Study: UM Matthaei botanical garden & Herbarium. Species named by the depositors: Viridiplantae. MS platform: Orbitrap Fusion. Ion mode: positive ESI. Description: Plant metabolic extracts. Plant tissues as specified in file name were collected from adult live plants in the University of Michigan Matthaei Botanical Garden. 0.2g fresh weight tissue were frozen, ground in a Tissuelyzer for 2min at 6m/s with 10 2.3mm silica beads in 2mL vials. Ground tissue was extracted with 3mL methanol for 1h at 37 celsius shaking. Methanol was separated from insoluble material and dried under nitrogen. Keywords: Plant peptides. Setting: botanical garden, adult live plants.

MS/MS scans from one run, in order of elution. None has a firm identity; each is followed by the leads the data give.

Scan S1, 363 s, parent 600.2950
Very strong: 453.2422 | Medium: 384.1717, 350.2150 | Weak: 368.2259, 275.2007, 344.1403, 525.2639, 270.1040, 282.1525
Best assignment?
Formula candidates: C28H46N3O9S+ (100% of fragment height).

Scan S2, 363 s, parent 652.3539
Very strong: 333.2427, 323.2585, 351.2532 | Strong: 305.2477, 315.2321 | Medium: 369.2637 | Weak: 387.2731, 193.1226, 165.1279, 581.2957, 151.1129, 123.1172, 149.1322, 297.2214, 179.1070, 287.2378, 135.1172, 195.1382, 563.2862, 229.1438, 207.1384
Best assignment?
Formula candidates: C30H54NO14+ (97% of fragment height). Assuming C30H54NO14+: fragments: 581.2957 C30H45O11+, 563.2862 C30H43O10+, 387.2731 C21H39O6+, 369.2637 C21H37O5+, 351.2532 C21H35O4+, 333.2427 C21H33O3+, 323.2585 C20H35O3+, 315.2321 C21H31O2+, 305.2477 C20H33O2+, 297.2214 C21H29O+, 287.2378 C20H31O+, 229.1438 C12H21O4+, 207.1384 C13H19O2+, 195.1382 C12H19O2+, 193.1226 C12H17O2+, 179.1070 C11H15O2+, 165.1279 C11H17O+, 151.1129 C10H15O+, 149.1322 C11H17+, 135.1172 C10H15+, 123.1172 C9H15+.

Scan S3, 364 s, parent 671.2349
Very strong: 339.0979 [C18H15N2O5+], 367.0927 [C19H15N2O6+], 385.1032 [C19H17N2O7+] | Strong: 639.2090 [C34H31N4O9+] | Medium: 317.1136 [C16H17N2O5+] | Weak: 452.1819 [C24H26N3O6+], 188.0345 [C10H6NO3+], 299.1028 [C16H15N2O4+], 206.0450 [C10H8NO4+], 307.0712 [C17H11N2O4+], 671.2328 [C35H35N4O10+ (precursor)], 136.0759 [C8H10NO+], 434.1710 [C24H24N3O5+]
Identity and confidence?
Tentative composition C35H35N4O10+.

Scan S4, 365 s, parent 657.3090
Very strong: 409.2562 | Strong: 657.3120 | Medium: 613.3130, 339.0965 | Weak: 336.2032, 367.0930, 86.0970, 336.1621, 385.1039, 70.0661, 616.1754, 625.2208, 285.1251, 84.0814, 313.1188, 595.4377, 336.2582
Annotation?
Tentative composition C32H49O14+. This scan alone may not settle the call.

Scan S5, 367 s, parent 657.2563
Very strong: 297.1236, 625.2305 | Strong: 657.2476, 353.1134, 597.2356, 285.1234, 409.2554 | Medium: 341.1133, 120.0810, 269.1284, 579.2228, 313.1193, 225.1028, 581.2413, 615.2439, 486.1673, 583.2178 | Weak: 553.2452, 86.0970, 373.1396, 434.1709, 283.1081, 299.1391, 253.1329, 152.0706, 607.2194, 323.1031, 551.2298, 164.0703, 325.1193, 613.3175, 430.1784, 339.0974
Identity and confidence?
Neutral losses: CH4O to 625.2305, C2H4O2 to 597.2356. Fragments with one fitting formula: 120.0810 C8H10N+, 86.0970 C5H12N+.

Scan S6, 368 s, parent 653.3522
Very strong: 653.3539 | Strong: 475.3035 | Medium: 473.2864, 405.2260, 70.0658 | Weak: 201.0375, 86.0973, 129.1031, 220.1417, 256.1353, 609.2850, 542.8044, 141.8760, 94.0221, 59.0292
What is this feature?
Fragments with one fitting formula: 129.1031 C6H13N2O+, 86.0973 C5H12N+, 70.0658 C4H8N+.

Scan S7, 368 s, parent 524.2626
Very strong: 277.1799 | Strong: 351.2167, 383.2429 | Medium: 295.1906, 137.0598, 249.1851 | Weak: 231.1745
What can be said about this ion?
Formula candidates: C23H43NO10P+ (100% of fragment height). Neutral losses: C2H8NO4P to 383.2429.

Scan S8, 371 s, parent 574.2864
Very strong: 195.1745 [C13H23O+], 223.1694 [C14H23O2+] | Strong: 385.2225 [C20H33O7+] | Medium: 241.1799 [C14H25O3+], 177.1641 [C13H21+], 109.0288 [C6H5O2+], 367.2116 [C20H31O6+], 127.0394 [C6H7O3+] | Weak: 349.2017 [C20H29O5+], 205.1593 [C14H21O+]
What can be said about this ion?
Tentative composition C27H44NO12+.

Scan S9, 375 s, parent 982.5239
Very strong: 85.0290 [C4H5O2+], 205.0707 [C8H13O6+] | Strong: 129.0548 [C6H9O3+], 71.0499 [C4H7O+], 127.0392 [C6H7O3+], 147.0656 [C6H11O4+] | Medium: 111.0447 [C6H7O2+], 239.0910 [C12H15O5+], 109.1016 [C8H13+], 271.2423 [C20H31+], 70.0659, 109.0285 [C6H5O2+], 95.0862 [C7H11+], 275.1135 [C12H19O7+], 121.1013 [C9H13+], 175.1487 [C13H19+], 81.0705 [C6H9+], 215.1804 [C16H23+], 161.1326 [C12H17+], 135.1171 [C10H15+], 293.1230 [C12H21O8+], 187.0596 [C8H11O5+], 107.0861 [C8H11+], 169.0500 [C8H9O4+], 257.1013 [C12H17O6+], 120.0810 | Weak: 163.0602 [C6H11O5+], 149.1327 [C11H17+], 297.0984 [C14H17O7+], 145.0498 [C6H9O4+], 159.1169 [C12H15+], 123.1166 [C9H15+], 83.0502 [C5H7O+], 734.2076, 163.1471, 86.0970
Identity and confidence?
Tentatively C=CC(C)(CCC=C(C)CCC=C(C)CCC=C(C)COC1OC(COC(C)=O)C(OC2OC(C)C(O)C(O)C2O)C(O)C1O)OC1OC(CO)C(OC2OC(C)C(O)C(O)C2O)C(O)C1O or a related isomer (C46H76O21, [M+NH4]+).
Ranked candidates for C46H76O21 [M+NH4]+: C=CC(C)(CCC=C(C)CCC=C(C)CCC=C(C)COC1OC(COC(C)=O)C(OC2OC(C)C(O)C(O)C2O)C(O)C1O)OC1OC(CO)C(OC2OC(C)C(O)C(O)C2O)C(O)C1O (22%) | not listed (78%)

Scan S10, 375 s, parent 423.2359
Very strong: 423.2357 [C21H36NaO7+ (precursor)], 405.2253 [C21H34NaO6+] | Medium: 377.2300 [C20H34NaO5+], 361.2354 [C20H34NaO4+]
What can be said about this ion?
Likely formula C21H36O7 ([M+Na]+, ion C21H36NaO7+).

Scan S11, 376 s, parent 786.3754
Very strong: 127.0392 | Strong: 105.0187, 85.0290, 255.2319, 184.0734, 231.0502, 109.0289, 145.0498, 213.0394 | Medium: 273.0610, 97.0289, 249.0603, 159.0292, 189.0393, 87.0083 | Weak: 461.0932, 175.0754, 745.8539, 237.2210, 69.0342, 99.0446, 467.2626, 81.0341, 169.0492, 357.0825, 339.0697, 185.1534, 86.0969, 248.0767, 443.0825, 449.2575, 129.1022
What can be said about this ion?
Fragments with one fitting formula: 159.0292 C6H7O5+, 145.0498 C6H9O4+, 127.0392 C6H7O3+, 109.0289 C6H5O2+, 105.0187 C3H5O4+, 99.0446 C5H7O2+, 97.0289 C5H5O2+, 87.0083 C3H3O3+, 86.0969 C5H12N+, 85.0290 C4H5O2+, 81.0341 C5H5O+, 69.0342 C4H5O+.

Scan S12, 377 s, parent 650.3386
Very strong: 367.2480 [C21H35O5+], 349.2374 [C21H33O4+], 331.2268 [C21H31O3+] | Strong: 165.1275 [C11H17O+] | Medium: 229.1436 [C12H21O4+], 303.2320 [C20H31O2+], 321.2422 [C20H33O3+], 313.2164 [C21H29O2+], 157.1225 [C9H17O2+], 193.1226 [C12H17O2+], 139.1117 [C9H15O+] | Weak: 147.1167 [C11H15+], 203.1277 [C10H19O4+], 127.0393 [C6H7O3+], 385.2606 [C21H37O6+], 85.0291 [C4H5O2+], 251.1640 [C15H23O3+], 285.2222 [C20H29O+], 145.0500 [C6H9O4+]
Which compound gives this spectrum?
Likely formula C30H48O14 ([M+NH4]+, ion C30H52NO14+).

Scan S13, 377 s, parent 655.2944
Very strong: 407.2406 [C21H36NaO6+] | Strong: 655.2938 [C30H48NaO14+ (precursor)] | Medium: 611.3040 [C29H48NaO12+] | Weak: 342.1336, 120.0811, 177.0549 [C10H9O3+]
What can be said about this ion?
Composition C30H48NaO14+; not identified further. This scan alone may not settle the call.

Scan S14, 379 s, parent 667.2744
Very strong: 635.2477 [C34H36N4NaO7+] | Medium: 667.2742 [C35H40N4NaO8+ (precursor)], 513.1882 [C29H30NaO7+], 591.2582 [C33H36N4NaO5+], 311.1365, 472.1844 [C25H27N3NaO5+], 514.1979 | Weak: 468.1909, 469.1992, 512.1783 [C27H27N3NaO6+], 379.1273 [C19H20N2NaO5+], 293.1264 [C16H18N2NaO2+]
Annotation?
Likely formula C35H40N4O8 ([M+Na]+, ion C35H40N4NaO8+). Class: Tetrapyrroles and derivatives.
Ranked candidates for C35H40N4O8 [M+Na]+: C=CC1=C(C)C(Cc2[nH]c(C3c4[nH]c(Cc5[nH]c(C=O)c(C)c5CCO)c(C)c4C(=O)C3C(=O)OC)c(CCC(=O)O)c2C)NC1=O (25%) | not listed (75%)

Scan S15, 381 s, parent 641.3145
Very strong: 641.3151 [C30H50NaO13+ (precursor)], 597.3254 [C29H50NaO11+] | Medium: 555.3137 [C27H48NaO10+], 393.2628 | Weak: 323.0917 [C19H15O5+], 271.1063
Best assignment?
Likely formula C30H50O13 ([M+Na]+, ion C30H50NaO13+).

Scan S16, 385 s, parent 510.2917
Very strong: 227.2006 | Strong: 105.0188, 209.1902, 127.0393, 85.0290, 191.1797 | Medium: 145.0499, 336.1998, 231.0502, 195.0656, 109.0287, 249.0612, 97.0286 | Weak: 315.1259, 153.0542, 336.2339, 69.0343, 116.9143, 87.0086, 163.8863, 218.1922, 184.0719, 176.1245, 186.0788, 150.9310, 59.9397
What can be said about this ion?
Fragments with one fitting formula: 145.0499 C6H9O4+, 127.0393 C6H7O3+, 109.0287 C6H5O2+, 105.0188 C3H5O4+, 97.0286 C5H5O2+, 85.0290 C4H5O2+.
